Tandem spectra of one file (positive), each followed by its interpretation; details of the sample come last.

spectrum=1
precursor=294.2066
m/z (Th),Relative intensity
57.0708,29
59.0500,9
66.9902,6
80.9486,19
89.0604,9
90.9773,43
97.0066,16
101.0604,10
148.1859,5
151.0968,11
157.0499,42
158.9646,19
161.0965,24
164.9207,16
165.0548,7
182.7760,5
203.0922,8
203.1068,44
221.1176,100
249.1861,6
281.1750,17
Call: Ion formula C17H28NO3+; adduct and structure open. Some main peaks are unassigned, so the spectrum may be mixed. The spectrum may be mixed. RT = 101 s CE 27.5.

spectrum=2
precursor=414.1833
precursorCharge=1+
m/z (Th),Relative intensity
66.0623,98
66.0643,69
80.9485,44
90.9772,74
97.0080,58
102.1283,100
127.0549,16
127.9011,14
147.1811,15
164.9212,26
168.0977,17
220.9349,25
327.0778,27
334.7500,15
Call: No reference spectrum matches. Formula: undetermined. Fragments with one fitting formula: 127.0549 C10H7+, 102.1283 C6H16N+. RT = 101 s CE 27.5.

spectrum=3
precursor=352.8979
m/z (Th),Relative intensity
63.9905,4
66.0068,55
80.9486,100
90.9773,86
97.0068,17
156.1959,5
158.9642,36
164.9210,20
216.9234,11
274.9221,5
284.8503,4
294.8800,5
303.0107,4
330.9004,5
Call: Reads as inorganic or metal-containing ion. The spectrum may be mixed. RT = 102 s CE 27.5.

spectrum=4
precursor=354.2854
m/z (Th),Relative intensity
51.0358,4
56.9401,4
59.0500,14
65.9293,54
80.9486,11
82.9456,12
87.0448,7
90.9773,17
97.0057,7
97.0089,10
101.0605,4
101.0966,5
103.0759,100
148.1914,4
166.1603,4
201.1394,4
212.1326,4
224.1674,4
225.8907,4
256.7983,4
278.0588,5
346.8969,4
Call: C17H40NO6+; most likely C17H36O6 as [M+NH4]+. No structure assigned. Likely class: Organooxygen compounds. RT = 102 s CE 27.5.
Structure candidates for C17H36O6 [M+NH4]+, most likely first: CCCCCCOCCOCCOCCOCCOCCOC 0.15; none of these 0.85
Peak formulas, by exact mass: 103.0759: C5H11O2+; 101.0966: C6H13O+; 87.0448: C4H7O2+; 59.0500: C3H7O+

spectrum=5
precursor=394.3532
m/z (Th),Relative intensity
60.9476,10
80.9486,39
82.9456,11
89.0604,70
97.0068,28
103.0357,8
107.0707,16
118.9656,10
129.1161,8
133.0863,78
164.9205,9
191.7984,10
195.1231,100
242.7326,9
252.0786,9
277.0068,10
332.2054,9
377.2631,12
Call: C21H48NO5+; most likely C21H44O5 as [M+NH4]+. No structure assigned. This scan alone may not settle the call. RT = 102 s CE 27.5.
Structure candidates for C21H44O5 [M+NH4]+, most likely first: 2-[2-[2-(2-tridecoxyethoxy)ethoxy]ethoxy]ethanol, CCCCCCCCCCCCCOCCOCCOCCOCCO 0.12; 2-[2-[2-(2-tridecan-7-yloxyethoxy)ethoxy]ethoxy]ethanol, CCCCCCC(CCCCCC)OCCOCCOCCOCCO 0.06; CCCCCCCCCCCC(C)OCCOCCOCCOCCO (in silico) 0.04; none of these 0.78
Peak formulas, by exact mass: 195.1231: C8H19O5+; 107.0707: C4H11O3+

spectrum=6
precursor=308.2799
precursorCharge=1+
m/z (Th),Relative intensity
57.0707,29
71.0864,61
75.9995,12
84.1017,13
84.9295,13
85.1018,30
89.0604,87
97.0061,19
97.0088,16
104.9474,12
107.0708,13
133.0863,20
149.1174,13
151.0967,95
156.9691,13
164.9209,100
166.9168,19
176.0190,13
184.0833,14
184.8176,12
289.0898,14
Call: C16H38NO4+; most likely C16H34O4 as [M+NH4]+. No structure assigned. Likely class: Organooxygen compounds. RT = 102 s CE 27.5.
Structure candidates for C16H34O4 [M+NH4]+, most likely first: 2-[2-(2-decoxyethoxy)ethoxy]ethanol, CCCCCCCCCCOCCOCCOCCO 0.21; 2-[2-(2-decan-2-yloxyethoxy)ethoxy]ethanol, CCCCCCCCC(C)OCCOCCOCCO 0.16; 2-[2-[2-(3-methylnonoxy)ethoxy]ethoxy]ethanol, CCCCCCC(C)CCOCCOCCOCCO 0.03; 2-[2-(2-decan-3-yloxyethoxy)ethoxy]ethanol, CCCCCCCC(CC)OCCOCCOCCO 0.03; none of these 0.57
Peak formulas, by exact mass: 151.0967: C6H15O4+; 149.1174: C7H17O3+; 107.0708: C4H11O3+; 85.1018: C6H13+; 71.0864: C5H11+; 57.0707: C4H9+

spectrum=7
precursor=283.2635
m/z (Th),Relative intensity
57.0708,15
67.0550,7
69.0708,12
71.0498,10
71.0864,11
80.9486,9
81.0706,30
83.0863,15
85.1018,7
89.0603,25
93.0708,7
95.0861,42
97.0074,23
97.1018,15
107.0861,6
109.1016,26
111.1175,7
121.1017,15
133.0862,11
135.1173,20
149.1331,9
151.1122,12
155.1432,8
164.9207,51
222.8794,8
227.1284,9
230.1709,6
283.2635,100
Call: C18H35O2+; most likely C18H34O2 as [M+H]+. No structure assigned. The spectrum may be mixed. RT = 103 s CE 27.5.
Peak formulas, by exact mass: 283.2635: C18H35O2+ precursor; 155.1432: C10H19O+; 151.1122: C10H15O+; 149.1331: C11H17+; 135.1173: C10H15+; 121.1017: C9H13+; 111.1175: C8H15+; 109.1016: C8H13+; 107.0861: C8H11+; 97.1018: C7H13+; 95.0861: C7H11+; 93.0708: C7H9+; 85.1018: C6H13+; 83.0863: C6H11+; 81.0706: C6H9+; 71.0864: C5H11+; 71.0498: C4H7O+; 69.0708: C5H9+; 67.0550: C5H7+; 57.0708: C4H9+

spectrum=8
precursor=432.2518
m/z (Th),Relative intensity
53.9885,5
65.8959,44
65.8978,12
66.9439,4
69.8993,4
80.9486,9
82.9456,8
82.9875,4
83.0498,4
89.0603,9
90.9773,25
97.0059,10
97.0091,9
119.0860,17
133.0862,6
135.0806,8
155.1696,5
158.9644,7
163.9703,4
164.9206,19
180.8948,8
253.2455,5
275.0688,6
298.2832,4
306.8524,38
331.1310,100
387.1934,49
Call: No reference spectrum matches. Formula: undetermined. Losses from the precursor: C2H7N to 387.1934. Fragments with one fitting formula: 135.0806 C9H11O+, 133.0862 C6H13O3+, 119.0860 C9H11+, 89.0603 C4H9O2+. RT = 103 s CE 27.5.

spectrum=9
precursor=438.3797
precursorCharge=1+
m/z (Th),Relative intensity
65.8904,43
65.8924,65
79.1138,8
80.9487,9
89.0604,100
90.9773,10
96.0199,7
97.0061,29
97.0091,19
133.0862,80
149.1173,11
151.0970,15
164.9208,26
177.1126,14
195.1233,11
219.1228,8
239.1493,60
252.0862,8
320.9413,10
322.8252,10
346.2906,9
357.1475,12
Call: C23H52NO6+; most likely C23H48O6 as [M+NH4]+. No structure assigned. This scan alone may not settle the call. RT = 104 s CE 27.5.
Structure candidates for C23H48O6 [M+NH4]+, most likely first: 2-[2-[2-[2-(2-tridecoxyethoxy)ethoxy]ethoxy]ethoxy]ethanol, CCCCCCCCCCCCCOCCOCCOCCOCCOCCO 0.25; CCCCCCCCCCCC(C)OCCOCCOCCOCCOCCO (in silico) 0.04; none of these 0.71
Peak formulas, by exact mass: 239.1493: C10H23O6+; 219.1228: C10H19O5+; 195.1233: C8H19O5+; 151.0970: C6H15O4+; 149.1173: C7H17O3+

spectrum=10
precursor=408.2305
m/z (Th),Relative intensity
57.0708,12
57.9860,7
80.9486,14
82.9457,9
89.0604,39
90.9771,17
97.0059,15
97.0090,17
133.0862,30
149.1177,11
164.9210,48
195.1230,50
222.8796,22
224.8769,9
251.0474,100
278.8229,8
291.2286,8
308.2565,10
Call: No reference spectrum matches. Formula: undetermined. Fragments with one fitting formula: 149.1177 C7H17O3+, 133.0862 C6H13O3+, 89.0604 C4H9O2+. The spectrum may be mixed. RT = 104 s CE 27.5.

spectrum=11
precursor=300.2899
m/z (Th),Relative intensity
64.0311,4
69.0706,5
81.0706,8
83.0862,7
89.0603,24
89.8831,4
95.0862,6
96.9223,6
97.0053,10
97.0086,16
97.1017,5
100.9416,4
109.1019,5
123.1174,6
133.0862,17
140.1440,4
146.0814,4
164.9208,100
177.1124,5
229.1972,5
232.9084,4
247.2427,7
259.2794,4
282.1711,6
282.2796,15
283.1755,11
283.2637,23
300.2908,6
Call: Tentative composition C18H38NO2+. Some main peaks are unassigned, so the spectrum may be mixed. The spectrum may be mixed. RT = 104 s CE 27.5.

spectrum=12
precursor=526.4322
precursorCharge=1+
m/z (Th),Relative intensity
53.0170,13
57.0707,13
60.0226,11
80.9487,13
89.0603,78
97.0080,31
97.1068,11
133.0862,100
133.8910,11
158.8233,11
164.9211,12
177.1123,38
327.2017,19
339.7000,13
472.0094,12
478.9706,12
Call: C27H60NO8+; most likely C27H56O8 as [M+NH4]+. No structure assigned. This scan alone may not settle the call. RT = 105 s CE 27.5.
Structure candidates for C27H56O8 [M+NH4]+, most likely first: CCCCCCCCCCCCCOCCOCCOCCOCCOCCOCCOCCO 0.32; CC(C)CCCCCCCCCCOCCOCCOCCOCCOCCOCCOCCO 0.05; none of these 0.63
Peak formulas, by exact mass: 327.2017: C14H31O8+; 57.0707: C4H9+

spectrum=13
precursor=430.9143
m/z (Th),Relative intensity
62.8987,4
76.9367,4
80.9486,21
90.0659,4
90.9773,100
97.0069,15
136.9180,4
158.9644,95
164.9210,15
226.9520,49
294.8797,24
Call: Reads as salt cluster ion (C6H6O12Na7+). RT = 105 s CE 27.5.

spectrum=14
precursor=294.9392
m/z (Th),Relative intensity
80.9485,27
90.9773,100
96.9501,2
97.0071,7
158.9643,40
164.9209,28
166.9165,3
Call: Reads as inorganic or metal-containing ion. The spectrum may be mixed. RT = 105 s CE 27.5.

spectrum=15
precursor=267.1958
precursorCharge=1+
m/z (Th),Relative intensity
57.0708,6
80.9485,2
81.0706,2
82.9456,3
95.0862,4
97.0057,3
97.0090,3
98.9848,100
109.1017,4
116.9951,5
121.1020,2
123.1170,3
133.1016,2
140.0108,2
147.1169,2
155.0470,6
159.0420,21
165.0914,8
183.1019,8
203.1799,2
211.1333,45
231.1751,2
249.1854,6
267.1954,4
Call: Tentative composition C16H27O3+. Some main peaks are unassigned, so the spectrum may be mixed. The spectrum may be mixed. RT = 106 s CE 27.5.

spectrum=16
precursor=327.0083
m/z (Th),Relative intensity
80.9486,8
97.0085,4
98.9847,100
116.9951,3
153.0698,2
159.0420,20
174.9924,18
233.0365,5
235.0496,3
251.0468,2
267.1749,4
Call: Tentative composition C9H19Cl3O4P+. The spectrum may be mixed. RT = 106 s CE 27.5.

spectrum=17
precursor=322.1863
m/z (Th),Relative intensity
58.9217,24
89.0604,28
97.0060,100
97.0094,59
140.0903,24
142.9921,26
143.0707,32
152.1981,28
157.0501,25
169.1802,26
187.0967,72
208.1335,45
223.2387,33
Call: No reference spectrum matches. Formula: undetermined. Fragments with one fitting formula: 143.0707 C7H11O3+. The spectrum may be mixed. RT = 106 s CE 27.5.

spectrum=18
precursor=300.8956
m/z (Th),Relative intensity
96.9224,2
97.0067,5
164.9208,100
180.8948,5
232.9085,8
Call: Reads as inorganic or metal-containing ion. The spectrum may be mixed. RT = 107 s CE 27.5.

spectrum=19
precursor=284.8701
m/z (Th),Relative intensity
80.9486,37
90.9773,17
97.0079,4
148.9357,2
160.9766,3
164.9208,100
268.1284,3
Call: Reads as inorganic or metal-containing ion. The spectrum may be mixed. RT = 107 s CE 27.5.

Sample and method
Organism: Homo sapiens
Mass spectrometer: Thermo Q Exactive Orbitrap
Run details: method: ACN phase; reversed phase C18; positive mode; treatment: adipogenic differentiation cocktail; strain: TERT-hWA; material: Adipocyte spheroids; time: day 0; extract: ACN phase
Title: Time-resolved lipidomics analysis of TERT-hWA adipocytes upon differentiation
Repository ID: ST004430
